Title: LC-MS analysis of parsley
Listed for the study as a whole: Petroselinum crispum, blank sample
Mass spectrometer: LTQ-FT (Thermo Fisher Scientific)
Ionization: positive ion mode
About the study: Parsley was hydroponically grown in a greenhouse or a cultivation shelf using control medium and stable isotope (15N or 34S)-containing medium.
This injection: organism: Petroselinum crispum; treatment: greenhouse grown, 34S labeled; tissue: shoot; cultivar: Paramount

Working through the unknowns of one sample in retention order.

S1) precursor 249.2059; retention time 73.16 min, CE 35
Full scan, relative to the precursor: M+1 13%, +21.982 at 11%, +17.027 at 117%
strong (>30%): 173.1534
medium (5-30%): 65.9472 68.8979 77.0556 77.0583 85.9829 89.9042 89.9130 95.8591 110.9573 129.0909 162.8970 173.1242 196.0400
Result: Fragment formulas: 173.1534 C10H21O2+, 129.0909 C7H13O2+. Ion formula probably C13H29O4+.

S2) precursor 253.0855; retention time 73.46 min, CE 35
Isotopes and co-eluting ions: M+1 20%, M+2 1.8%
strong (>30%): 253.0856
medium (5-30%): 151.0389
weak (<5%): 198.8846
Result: C16H13O3+; most likely C16H12O3 as [M+H]+. No structure assigned. A better scan would help confirm this.

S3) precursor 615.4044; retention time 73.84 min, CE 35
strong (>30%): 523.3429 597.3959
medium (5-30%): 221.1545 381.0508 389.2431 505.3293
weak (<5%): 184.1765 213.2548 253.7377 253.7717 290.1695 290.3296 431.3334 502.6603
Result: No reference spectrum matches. Candidate ion formulas, none certain: C32H59N2O7S+ (52% of fragment height). Neutral losses: H2O to 597.3959.

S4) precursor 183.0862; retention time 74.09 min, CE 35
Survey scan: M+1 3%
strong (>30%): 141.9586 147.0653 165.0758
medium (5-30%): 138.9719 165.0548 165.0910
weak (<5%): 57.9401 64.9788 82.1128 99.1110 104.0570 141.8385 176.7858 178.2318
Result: Peaks explained: 165.0758 C6H13O5+, 147.0653 C6H11O4+. The ion is C6H15O6+. Much of the strong signal is not assigned to this ion.

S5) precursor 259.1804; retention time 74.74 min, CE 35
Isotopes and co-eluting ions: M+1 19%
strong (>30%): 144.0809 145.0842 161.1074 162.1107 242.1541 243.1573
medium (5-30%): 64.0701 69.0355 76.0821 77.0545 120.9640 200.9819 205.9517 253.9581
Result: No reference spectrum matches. Candidate ion formulas, none certain: C16H23N2O+ (35% of fragment height). If right, neutral C16H22N2O, [M+H]+. Under C16H23N2O+: assigned ions: 161.1074 C10H13N2+, 144.0809 C10H10N+. Neutral losses: NH3 to 242.1541.

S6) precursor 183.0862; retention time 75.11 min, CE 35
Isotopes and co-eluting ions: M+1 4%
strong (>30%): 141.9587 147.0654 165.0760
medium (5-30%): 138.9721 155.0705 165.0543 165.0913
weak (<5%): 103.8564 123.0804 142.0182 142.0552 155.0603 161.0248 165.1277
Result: Peaks explained: 165.0760 C6H13O5+, 147.0654 C6H11O4+. The ion is C6H15O6+. Much of the strong signal is not assigned to this ion.

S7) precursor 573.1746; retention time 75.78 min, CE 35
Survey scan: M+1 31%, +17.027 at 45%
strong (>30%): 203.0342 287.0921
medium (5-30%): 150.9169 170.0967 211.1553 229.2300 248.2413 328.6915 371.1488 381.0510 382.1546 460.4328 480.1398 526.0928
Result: C32H29O10+; most likely C16H14O5 as [2M+H]+. No structure assigned. Another ion of the same compound would help confirm this.

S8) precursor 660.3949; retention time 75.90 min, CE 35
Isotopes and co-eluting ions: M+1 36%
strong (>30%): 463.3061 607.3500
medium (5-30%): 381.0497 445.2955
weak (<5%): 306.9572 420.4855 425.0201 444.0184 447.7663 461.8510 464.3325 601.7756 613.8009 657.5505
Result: Main product ions: 607.3500 C33H51O10+, 463.3061 C27H43O6+. Ion formula probably C33H58NO12+.
Chance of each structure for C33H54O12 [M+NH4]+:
- 13% CC1CCC2(OC1)OC1CC3C4CCC5(OC6OC(CO)C(O)C(O)C6O)C(O)C(O)C(O)C(O)C5(C)C4CCC3(C)C1C2C
- 87% something else

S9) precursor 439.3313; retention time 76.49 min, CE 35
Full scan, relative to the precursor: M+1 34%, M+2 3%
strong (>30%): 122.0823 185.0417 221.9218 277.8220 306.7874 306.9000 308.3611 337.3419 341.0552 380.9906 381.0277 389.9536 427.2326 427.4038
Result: Ion formula probably C28H43N2O2+. Another ion of the same compound would help confirm this. Much of the strong signal is not assigned to this ion.

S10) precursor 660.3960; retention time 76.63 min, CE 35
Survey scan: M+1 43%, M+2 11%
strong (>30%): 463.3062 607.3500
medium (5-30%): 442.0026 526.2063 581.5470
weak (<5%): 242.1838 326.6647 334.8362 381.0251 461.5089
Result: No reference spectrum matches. Candidate ion formulas, none certain: C33H58NO12+ (41% of fragment height).

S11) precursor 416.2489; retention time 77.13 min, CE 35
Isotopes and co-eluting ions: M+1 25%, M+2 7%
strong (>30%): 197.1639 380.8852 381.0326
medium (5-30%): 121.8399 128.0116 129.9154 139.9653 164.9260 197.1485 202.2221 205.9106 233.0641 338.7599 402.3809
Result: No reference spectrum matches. No confident formula.

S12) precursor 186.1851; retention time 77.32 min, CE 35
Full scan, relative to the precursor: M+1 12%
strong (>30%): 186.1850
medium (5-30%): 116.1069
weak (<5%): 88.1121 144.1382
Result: C11H24NO+; most likely C11H23NO as [M+H]+. No structure assigned.

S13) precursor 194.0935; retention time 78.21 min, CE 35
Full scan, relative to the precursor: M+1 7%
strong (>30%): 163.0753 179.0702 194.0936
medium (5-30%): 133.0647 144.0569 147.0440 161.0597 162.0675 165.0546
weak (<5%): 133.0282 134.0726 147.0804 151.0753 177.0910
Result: Likely calcium adduct ion: CaC5H18N2O3+.

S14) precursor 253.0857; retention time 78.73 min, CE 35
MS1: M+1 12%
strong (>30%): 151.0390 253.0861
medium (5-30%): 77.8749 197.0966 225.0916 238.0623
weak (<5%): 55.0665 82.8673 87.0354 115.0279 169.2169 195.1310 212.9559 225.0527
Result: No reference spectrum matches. Candidate ion formulas, none certain: C16H13O3+ (38% of fragment height). Under C16H13O3+: fragment formulas: 225.0916 C15H13O2+, 197.0966 C14H13O+, 151.0390 C8H7O3+.

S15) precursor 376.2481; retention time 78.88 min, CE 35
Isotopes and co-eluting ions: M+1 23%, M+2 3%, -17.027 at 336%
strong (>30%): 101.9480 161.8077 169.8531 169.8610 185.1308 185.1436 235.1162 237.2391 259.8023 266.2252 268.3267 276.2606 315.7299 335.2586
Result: Ion formula probably C22H34NO4+. A better scan would help confirm this. Much of the strong signal is not assigned to this ion.

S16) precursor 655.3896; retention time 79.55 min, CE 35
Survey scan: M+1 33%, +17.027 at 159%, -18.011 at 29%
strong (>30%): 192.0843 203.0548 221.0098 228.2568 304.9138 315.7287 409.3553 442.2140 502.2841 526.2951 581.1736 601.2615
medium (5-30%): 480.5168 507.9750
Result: Ion formula probably C31H59O14+. Another ion of the same compound would help confirm this. Much of the strong signal is not assigned to this ion.

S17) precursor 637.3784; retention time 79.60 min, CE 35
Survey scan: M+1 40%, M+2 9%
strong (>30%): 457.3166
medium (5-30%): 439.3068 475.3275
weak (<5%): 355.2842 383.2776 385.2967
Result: Ion formula probably C31H57O13+. A better scan would help confirm this.
Chance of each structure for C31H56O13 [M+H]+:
- 8% COC(=O)CCCCCCCC=CCCCCCCC(C)OC1OC(CO)C(O)C(O)C1OC1OC(CO)C(O)C(O)C1O
- 3% COC(=O)CCCCCCCC=CCCCCCCCCOC1OC(CO)C(O)C(O)C1OC1OC(CO)C(O)C(O)C1O
- 89% something else

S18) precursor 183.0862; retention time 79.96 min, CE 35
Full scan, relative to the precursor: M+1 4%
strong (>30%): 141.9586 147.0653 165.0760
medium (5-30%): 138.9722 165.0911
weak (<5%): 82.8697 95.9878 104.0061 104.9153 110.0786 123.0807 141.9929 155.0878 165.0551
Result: Peaks explained: 165.0760 C6H13O5+, 147.0653 C6H11O4+. The ion is C6H15O6+. Much of the strong signal is not assigned to this ion.

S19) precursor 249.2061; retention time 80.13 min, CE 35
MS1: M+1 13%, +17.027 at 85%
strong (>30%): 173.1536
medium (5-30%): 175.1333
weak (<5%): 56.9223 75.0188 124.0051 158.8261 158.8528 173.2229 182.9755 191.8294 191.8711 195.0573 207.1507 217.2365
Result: Ion formula probably C13H29O4+. A better scan would help confirm this.

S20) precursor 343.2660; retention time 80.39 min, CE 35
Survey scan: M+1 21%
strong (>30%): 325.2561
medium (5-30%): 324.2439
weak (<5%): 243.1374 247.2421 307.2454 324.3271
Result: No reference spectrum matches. Candidate ion formulas, none certain: C20H39O2S+ (47% of fragment height). Neutral losses: H2O to 325.2561.

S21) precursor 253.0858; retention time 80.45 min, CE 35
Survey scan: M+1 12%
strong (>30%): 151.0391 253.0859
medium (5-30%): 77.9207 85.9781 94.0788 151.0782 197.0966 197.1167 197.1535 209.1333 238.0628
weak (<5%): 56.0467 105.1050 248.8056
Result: Fragments: 197.0966 C14H13O+, 151.0391 C8H7O3+. Ion formula probably C16H13O3+.

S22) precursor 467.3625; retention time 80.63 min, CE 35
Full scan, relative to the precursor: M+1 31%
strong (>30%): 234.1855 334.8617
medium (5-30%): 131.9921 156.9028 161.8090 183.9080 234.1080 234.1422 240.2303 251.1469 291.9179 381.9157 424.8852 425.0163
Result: Ion formula probably C30H47N2O2+. Another ion of the same compound would help confirm this.

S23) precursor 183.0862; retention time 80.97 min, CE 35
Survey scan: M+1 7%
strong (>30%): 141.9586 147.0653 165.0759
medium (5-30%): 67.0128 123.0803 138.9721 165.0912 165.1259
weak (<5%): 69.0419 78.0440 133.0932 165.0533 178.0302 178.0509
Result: Peaks explained: 165.0759 C6H13O5+, 147.0653 C6H11O4+. The ion is C6H15O6+. Much of the strong signal is not assigned to this ion.

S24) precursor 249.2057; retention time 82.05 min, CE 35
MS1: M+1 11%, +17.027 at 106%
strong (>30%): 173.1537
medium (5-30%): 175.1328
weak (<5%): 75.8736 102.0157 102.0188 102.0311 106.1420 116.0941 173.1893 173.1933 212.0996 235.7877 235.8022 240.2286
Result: Ion formula probably C13H29O4+.

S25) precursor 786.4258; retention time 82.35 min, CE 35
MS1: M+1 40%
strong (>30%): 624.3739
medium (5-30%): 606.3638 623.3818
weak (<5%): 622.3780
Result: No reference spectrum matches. No confident formula. Neutral losses: C6H10O5 to 624.3739, C6H12O6 to 606.3638.

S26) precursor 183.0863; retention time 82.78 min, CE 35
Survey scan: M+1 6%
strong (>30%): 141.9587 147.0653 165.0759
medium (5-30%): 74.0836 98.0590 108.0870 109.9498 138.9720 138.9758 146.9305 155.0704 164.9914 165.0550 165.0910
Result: The ion is C6H15O6+. Much of the strong signal is not assigned to this ion.

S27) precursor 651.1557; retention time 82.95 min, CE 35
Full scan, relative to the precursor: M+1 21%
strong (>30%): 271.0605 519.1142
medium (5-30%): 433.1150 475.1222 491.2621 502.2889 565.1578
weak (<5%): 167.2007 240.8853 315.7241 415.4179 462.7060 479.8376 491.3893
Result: Assigned ions: 565.1578 C26H29O14+, 519.1142 C24H23O13+, 433.1150 C21H21O10+, 271.0605 C15H11O5+. C29H31O17+; most likely C29H30O17 as [M+H]+. No structure assigned.

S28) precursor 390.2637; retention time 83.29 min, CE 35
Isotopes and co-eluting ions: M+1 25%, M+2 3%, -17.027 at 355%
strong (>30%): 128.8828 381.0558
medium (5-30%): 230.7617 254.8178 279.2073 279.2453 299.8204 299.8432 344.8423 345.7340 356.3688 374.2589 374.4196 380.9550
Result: The ion is C23H36NO4+. Another ion of the same compound would help confirm this. Much of the strong signal is not assigned to this ion.

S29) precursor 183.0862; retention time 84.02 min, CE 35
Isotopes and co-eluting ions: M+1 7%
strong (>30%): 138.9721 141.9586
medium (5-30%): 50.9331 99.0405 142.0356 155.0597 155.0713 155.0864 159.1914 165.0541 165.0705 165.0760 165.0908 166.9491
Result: Ion formula probably C6H15O6+. Much of the strong signal is not assigned to this ion.
